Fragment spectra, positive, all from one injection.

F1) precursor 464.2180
strong (>30%): 339.134 [C19H19N2O4+] 321.124 [C19H17N2O3+]
medium (5-30%): 340.139 389.253 461.275 168.103 [C9H14NO2+] 228.048 121.066 256.044 445.270 227.141 [C11H19N2O3+] 325.100 462.292 123.083 301.153 [C17H21N2O3+]
weak (<5%): 180.102 [C10H14NO2+] 279.115 271.205 322.125 237.164 [C18H21+] 135.080 [C9H11O+] 81.071 [C6H9+] 161.131 163.109 [C6H15N2O3+] 150.093 128.075 273.156 149.133 146.064 323.130 124.076 120.084 231.146 291.169 390.254 147.115
Interpretation: Tentative composition C26H30N3O5+. Observed at 280 s.

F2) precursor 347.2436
strong (>30%): 293.211 [C18H29O3+] 275.201 [C18H27O2+] 95.086 [C7H11+]
medium (5-30%): 121.101 [C9H13+] 109.101 [C8H13+] 147.118 [C11H15+] 133.101 [C10H13+] 107.086 [C8H11+] 81.070 [C6H9+] 149.096 [C10H13O+] 119.086 [C9H11+] 247.206 [C17H27O+] 131.086 [C10H11+] 159.116 [C12H15+] 294.215 265.217 [C17H29O2+] 145.101 [C11H13+] 91.054 [C7H7+] 173.132 [C13H17+] 135.117 [C10H15+] 216.048 93.069 [C7H9+] 155.107 [C9H15O2+] 139.111 [C9H15O+] 79.054 [C6H7+] 105.070 [C8H9+] 163.111 [C11H15O+] 125.096 [C8H13O+] 167.105 123.117 [C9H15+] 276.202 177.128 [C12H17O+] 257.190 [C18H25O+] 157.100 [C12H13+] 229.197 135.081 [C9H11O+]
Interpretation: C18H35O6+; most likely C18H34O6 as [M+H]+. No structure assigned. Class: Fatty Acyls. Observed at 283 s.
Possible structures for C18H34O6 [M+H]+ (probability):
Phloionic acid, O=C(O)CCCCCCCC(O)C(O)CCCCCCCC(=O)O (0.30)
other (0.70)

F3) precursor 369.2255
strong (>30%): 355.264 369.225 [precursor]
medium (5-30%): 213.164 159.118 [C12H15+] 199.148 [C15H19+] 133.101 [C10H13+] 145.101 [C11H13+] 119.085 [C9H11+] 157.101 [C12H13+] 185.134 [C14H17+] 147.117 [C11H15+] 107.086 [C8H11+] 247.169 [C16H23O2+] 254.206 171.116 [C13H15+] 121.101 [C9H13+] 261.185 [C17H25O2+] 161.133 [C12H17+] 143.085 [C11H11+] 227.179 [C17H23+] 131.086 [C10H11+] 245.154 239.180 [C18H23+] 105.071 [C8H9+] 173.134 [C13H17+] 187.149 [C14H19+] 95.086 [C7H11+] 211.150 255.212 [C19H27+] 241.195 [C18H25+] 215.179 [C16H23+] 123.081 [C8H11O+] 93.070 [C7H9+] 183.117 [C14H15+] 197.133 [C15H17+] 169.103
Interpretation: Tentative composition C20H33O6+. Another ion of the same compound would help confirm this. Observed at 283 s.

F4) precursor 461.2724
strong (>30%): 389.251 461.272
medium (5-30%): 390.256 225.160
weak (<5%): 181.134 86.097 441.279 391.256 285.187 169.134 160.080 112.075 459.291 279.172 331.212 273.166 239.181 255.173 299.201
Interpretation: C21H42NaO9+; most likely C21H42O9 as [M+Na]+. No structure assigned. This scan alone may not settle the call. Observed at 284 s.
Possible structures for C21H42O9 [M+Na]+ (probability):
CC(O)COC(C)COC(C)COC(C)COC(C)COC(C)COCCC(=O)O (0.17)
CC(O)COC(C)COC(C)COC(C)COC(C)COC(C)COC(C)C(=O)O (in silico) (0.08)
other (0.75)

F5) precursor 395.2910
strong (>30%): 272.129
medium (5-30%): 330.243 [C21H32NO2+] 359.269 [C22H35N2O2+] 377.280 [C22H37N2O3+] 147.080 [C10H11O+] 245.191 [C17H25O+] 273.186 273.133 360.257 163.076 [C10H11O2+] 151.076 [C9H11O2+] 175.113 [C12H15O+] 175.076 [C11H11O2+] 161.097 [C11H13O+] 255.178 227.181 189.090 [C12H13O2+] 70.066 [C4H8N+] 203.107 [C13H15O2+] 171.117 [C13H15+] 157.101 [C12H13+] 189.129 [C13H17O+] 185.096 [C13H13O+] 129.071 [C10H9+]
weak (<5%): 254.120 109.102 [C8H13+] 135.080 [C9H11O+] 378.284 81.071 [C6H9+] 331.248 247.206 [C17H27O+] 88.076 [C4H10NO+] 395.291 [precursor] 180.102 119.086 164.077
Interpretation: C22H39N2O4+; most likely C22H38N2O4 as [M+H]+. No structure assigned. This scan alone may not settle the call. Observed at 292 s.

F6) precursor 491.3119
strong (>30%): 473.302 [C27H41N2O5+] 255.170 [C13H23N2O3+] 183.186 [C11H23N2+] 130.087 [C6H12NO2+] 84.081 [C5H10N+] 327.195 [C21H27O3+] 128.071 [C6H10NO2+] 405.237 [C22H33N2O5+] 128.107 [C7H14NO+]
medium (5-30%): 166.159 [C11H20N+] 474.303 410.269 [C26H36NO3+] 428.280 [C26H38NO4+] 210.149 [C12H20NO2+] 389.209 [C21H29N2O5+] 360.215 [C21H30NO4+] 491.313 [precursor] 404.231 [C22H32N2O5+•] 259.134 [C16H19O3+] 377.243 [C21H33N2O4+] 149.095 445.305 [C26H41N2O4+] 455.290 [C27H39N2O4+] 304.157 [C17H22NO4+] 276.163 256.176 201.128 [C14H17O+] 192.140 [C12H18NO+] 367.184 [C18H27N2O6+] 342.206 [C21H28NO3+] 126.090 246.149 [C15H20NO2+] 406.242 100.113 337.174 [C17H25N2O5+] 123.081 [C8H11O+]
Interpretation: Tentative composition C27H43N2O6+. This scan alone may not settle the call. Observed at 302 s.

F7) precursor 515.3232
strong (>30%): 259.181 [C16H23N2O+] 287.176 [C17H23N2O2+]
medium (5-30%): 112.112 [C7H14N+] 131.070 [C6H11O3+] 447.293 260.184 146.096 [C10H12N+] 288.179 229.154 [C11H21N2O3+]
weak (<5%): 116.071 [C5H10NO2+] 103.077 231.187 147.100 448.296 261.185 189.113 400.262 132.075 123.080 175.136 86.097 123.042 113.116 117.092 515.321 [precursor] 313.157
Interpretation: C28H43N4O5+; most likely C28H42N4O5 as [M+H]+. No structure assigned. Class: Carboxylic acids and derivatives. This scan alone may not settle the call. Observed at 305 s.

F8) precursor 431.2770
strong (>30%): 431.276 [precursor]
medium (5-30%): 355.263 159.116 [C12H15+] 162.090 135.118 147.117 [C11H15+] 161.132 [C12H17+]
weak (<5%): 175.148 [C13H19+] 173.135 428.310 107.085 [C8H11+] 145.100 337.250 [C22H34NaO+] 373.274 134.029 356.265 109.101 [C8H13+] 357.266 135.081 [C9H11O+] 95.084 177.126 [C10H18NaO+] 429.224 429.305 151.074 [C9H11O2+] 237.113 [C13H17O4+] 149.132 [C11H17+] 91.055 [C7H7+] 163.111 [C11H15O+] 187.148 [C14H19+] 201.162 247.170 [C16H23O2+] 119.088 93.071 [C7H9+] 105.070 [C8H9+] 199.151 213.162
Interpretation: Tentative composition C24H40NaO5+. Observed at 305 s.

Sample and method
Organism: Mus musculus
Mass spectrometer: maXis
Preparation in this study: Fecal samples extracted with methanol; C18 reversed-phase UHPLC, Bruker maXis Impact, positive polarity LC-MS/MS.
Extract: methanol
Method: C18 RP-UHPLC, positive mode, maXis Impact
Material: feces
Study: SEED Mouse Fecal
Tags: mouse, fecal, SEED
